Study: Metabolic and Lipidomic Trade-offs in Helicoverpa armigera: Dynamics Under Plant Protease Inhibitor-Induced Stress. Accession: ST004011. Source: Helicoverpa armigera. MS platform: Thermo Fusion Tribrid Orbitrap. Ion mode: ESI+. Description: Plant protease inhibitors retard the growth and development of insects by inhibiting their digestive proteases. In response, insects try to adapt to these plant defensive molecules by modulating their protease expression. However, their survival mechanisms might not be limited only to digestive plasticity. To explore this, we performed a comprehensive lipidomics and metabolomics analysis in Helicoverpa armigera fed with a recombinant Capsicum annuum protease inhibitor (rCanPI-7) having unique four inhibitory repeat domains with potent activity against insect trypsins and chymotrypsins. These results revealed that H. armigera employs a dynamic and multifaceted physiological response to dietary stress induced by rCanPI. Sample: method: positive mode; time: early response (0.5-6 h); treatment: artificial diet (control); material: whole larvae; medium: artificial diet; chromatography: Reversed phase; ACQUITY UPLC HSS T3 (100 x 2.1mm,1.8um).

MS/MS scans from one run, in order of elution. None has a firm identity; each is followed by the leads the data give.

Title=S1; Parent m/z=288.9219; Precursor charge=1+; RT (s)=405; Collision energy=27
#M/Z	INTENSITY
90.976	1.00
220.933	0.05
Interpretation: Likely inorganic or metal-containing ion. Estimated probability 0.65.

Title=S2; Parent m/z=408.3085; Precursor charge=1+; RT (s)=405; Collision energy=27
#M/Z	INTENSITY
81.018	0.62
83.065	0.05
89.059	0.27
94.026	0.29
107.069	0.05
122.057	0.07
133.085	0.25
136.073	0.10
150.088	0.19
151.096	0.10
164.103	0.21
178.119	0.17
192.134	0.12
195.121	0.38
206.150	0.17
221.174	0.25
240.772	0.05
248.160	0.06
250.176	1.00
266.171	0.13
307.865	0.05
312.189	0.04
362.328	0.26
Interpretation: By mass alone: 151.096 C6H15O4+, 133.085 C6H13O3+, 107.069 C4H11O3+, 89.059 C4H9O2+. Commonly read as 133.085 (polyethylene glycol unit), 89.059 (polyethylene glycol unit), though other structures fit. No formula scored well. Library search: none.

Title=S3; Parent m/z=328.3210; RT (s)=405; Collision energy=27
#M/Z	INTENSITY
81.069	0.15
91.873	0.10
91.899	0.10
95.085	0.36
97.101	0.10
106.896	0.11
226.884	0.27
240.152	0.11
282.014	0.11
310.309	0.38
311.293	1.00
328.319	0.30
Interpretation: Ion C20H42NO2+, likely [M+H]+ of C20H41NO2; structure open. Estimated probability 0.98.
Peak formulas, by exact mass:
81.069: C6H9+
95.085: C7H11+
97.101: C7H13+
310.309: C20H40NO+ (H2O lost)
311.293: C20H39O2+ (NH3 lost)
328.319: C20H42NO2+ (precursor)
Ranked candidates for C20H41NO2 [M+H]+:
NAE 18:0, CCCCCCCCCCCCCCCCCC(=O)NCCO (0.30)
something else (0.70)

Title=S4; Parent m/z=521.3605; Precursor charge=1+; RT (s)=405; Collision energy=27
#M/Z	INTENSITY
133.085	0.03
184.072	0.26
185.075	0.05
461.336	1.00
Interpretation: Tentative composition C32H50NaO4+. Estimated probability 0.64.
Peak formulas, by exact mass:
184.072: C9H12O4+•
461.336: C30H46NaO2+ (C2H4O2 lost)

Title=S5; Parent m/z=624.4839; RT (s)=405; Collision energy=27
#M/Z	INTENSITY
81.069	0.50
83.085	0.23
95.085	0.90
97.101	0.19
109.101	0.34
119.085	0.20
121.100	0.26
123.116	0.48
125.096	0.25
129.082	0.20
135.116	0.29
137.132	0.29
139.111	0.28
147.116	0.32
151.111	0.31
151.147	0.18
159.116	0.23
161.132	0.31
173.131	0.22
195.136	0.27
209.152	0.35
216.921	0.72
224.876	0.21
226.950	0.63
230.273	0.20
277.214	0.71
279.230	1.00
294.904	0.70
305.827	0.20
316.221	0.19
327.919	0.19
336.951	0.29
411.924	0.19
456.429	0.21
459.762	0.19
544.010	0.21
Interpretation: Tentative composition C36H66NO7+. Estimated probability 0.69.
Peak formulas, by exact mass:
81.069: C6H9+
83.085: C6H11+
95.085: C7H11+
97.101: C7H13+
109.101: C8H13+
119.085: C9H11+
121.100: C9H13+
123.116: C9H15+
125.096: C8H13O+
135.116: C10H15+
137.132: C10H17+
139.111: C9H15O+
147.116: C11H15+
151.111: C10H15O+
151.147: C11H19+
159.116: C12H15+
161.132: C12H17+
173.131: C13H17+
195.136: C12H19O2+
209.152: C13H21O2+
277.214: C18H29O2+
279.230: C18H31O2+
456.429: C32H56O+•
Ranked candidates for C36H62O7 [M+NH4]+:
CCCCCC1OC1CC=CCCCCCCCC(=O)OOOC(=O)CCCCCCCC=CCC1OC1CCCCC (in silico) (0.12)
something else (0.88)

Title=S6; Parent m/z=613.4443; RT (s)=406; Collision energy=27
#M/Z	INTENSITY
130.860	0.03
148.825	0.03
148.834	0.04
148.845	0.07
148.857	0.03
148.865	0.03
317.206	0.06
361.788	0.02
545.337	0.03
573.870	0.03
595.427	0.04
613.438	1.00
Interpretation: Tentative composition C36H62NaO6+. A better scan would help confirm this.

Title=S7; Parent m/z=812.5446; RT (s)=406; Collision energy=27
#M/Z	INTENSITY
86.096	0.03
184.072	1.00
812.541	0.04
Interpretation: Likely the lipid PC 36:5;O2 (C44H78NO10P, [M+H]+). Estimated probability 0.72.
Peak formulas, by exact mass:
184.072: C5H15NO4P+
812.541: C44H79NO10P+ (precursor)

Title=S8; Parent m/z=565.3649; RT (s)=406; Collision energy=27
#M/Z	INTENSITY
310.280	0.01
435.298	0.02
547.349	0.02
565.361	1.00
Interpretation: Ion C29H54N2NaO5S+, likely [M+Na]+ of C29H54N2O5S; structure open. This ion alone may not settle the call. Estimated probability 0.89.
Peak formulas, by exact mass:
435.298: C23H44N2NaO2S+
547.349: C29H52N2NaO4S+ (H2O lost)
565.361: C29H54N2NaO5S+ (precursor)

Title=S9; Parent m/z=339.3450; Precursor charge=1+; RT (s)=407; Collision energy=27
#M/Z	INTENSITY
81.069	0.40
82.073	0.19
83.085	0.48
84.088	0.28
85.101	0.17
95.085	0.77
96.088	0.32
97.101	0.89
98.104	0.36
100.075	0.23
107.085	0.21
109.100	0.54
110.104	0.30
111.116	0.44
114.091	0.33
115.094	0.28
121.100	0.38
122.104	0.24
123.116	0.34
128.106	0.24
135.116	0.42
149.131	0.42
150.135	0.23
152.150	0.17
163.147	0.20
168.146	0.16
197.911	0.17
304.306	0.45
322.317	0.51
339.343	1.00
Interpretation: A weak lead: FA 22:1 amide, C22H43NO, [M+H]+. The selected precursor is its M+1 isotope peak. Estimated probability 0.91.

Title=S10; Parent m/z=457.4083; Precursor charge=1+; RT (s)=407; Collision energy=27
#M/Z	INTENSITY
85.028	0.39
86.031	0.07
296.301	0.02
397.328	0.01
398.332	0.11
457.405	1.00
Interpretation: Ion formula C27H54NO4+; adduct and structure open. Class: Fatty Acyls. The selected precursor is its M+1 isotope peak. Estimated probability 0.98.

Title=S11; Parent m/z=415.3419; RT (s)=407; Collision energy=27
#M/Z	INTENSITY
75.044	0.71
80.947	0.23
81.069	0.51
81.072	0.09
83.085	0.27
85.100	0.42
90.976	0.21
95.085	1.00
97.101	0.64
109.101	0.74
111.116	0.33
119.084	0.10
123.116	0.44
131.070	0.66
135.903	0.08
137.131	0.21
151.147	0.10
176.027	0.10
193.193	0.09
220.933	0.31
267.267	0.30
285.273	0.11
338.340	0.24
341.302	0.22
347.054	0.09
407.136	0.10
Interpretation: Ion C24H47O5+, likely [M+H]+ of C24H46O5; structure open. Estimated probability 0.82.
Peak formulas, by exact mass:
75.044: C3H7O2+
81.069: C6H9+
83.085: C6H11+
85.100: C6H13+
95.085: C7H11+
97.101: C7H13+
109.101: C8H13+
111.116: C8H15+
119.084: C9H11+
123.116: C9H15+
131.070: C6H11O3+
137.131: C10H17+
151.147: C11H19+
193.193: C14H25+
267.267: C18H35O+
341.302: C21H41O3+ (C3H6O2 lost)

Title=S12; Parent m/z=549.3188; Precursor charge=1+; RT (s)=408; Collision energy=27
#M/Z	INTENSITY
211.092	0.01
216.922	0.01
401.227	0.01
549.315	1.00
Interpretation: Ion C32H46NaO6+, likely [M+Na]+ of C32H46O6; structure open. This ion alone may not settle the call. Estimated probability 0.73.
Peak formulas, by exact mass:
211.092: C9H16NaO4+
401.227: C22H34NaO5+
549.315: C32H46NaO6+ (precursor)

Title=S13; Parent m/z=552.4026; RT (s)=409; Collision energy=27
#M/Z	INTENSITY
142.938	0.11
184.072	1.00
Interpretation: Likely the lipid LPC 20:0 or its isomer PC O-20:0 (C28H58NO7P, [M+H]+). Estimated probability 0.83.
Peak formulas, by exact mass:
184.072: C5H15NO4P+

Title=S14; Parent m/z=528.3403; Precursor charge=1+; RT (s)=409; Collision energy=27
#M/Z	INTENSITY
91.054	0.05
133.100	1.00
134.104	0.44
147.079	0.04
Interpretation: Tentative composition C32H47O6+. The selected precursor is its M+1 isotope peak. Estimated probability 0.79.

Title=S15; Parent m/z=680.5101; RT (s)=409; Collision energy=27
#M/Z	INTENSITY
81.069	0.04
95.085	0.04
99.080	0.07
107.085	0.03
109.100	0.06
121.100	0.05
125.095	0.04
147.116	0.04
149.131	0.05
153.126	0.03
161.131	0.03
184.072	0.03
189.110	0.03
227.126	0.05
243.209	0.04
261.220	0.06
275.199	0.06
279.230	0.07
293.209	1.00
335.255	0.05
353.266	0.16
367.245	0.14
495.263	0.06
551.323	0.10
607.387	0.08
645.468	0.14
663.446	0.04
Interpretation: Tentative composition C39H70NO8+.
Peak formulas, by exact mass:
81.069: C6H9+
95.085: C7H11+
99.080: C6H11O+
109.100: C8H13+
121.100: C9H13+
149.131: C11H17+
227.126: C12H19O4+
261.220: C18H29O+
275.199: C18H27O2+
279.230: C18H31O2+
293.209: C18H29O3+
335.255: C21H35O3+
353.266: C21H37O4+
367.245: C21H35O5+
645.468: C39H65O7+ (H2O + NH3 lost)

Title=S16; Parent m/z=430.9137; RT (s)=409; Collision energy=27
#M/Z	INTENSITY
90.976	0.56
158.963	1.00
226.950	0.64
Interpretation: Probably not a sample metabolite as such: salt cluster ion, C6H6O12Na7+. Estimated probability 0.84.
